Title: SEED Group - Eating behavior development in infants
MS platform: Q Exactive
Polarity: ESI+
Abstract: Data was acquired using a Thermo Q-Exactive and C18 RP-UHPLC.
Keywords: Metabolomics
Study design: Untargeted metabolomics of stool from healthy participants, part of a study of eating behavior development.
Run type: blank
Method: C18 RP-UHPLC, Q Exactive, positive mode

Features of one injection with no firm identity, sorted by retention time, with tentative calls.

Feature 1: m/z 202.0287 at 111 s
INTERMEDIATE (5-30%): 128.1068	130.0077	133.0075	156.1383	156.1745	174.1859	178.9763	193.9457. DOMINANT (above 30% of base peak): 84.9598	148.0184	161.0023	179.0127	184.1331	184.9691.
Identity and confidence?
Unassigned.

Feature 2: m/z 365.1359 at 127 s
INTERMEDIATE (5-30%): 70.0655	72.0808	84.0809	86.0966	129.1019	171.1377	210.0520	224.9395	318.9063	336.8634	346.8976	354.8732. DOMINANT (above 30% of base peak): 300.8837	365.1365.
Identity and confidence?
No confident match or formula.

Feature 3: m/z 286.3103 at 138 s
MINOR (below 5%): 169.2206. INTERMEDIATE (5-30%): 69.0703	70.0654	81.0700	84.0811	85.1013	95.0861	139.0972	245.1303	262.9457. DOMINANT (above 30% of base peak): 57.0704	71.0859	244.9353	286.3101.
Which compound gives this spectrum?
Unknown.
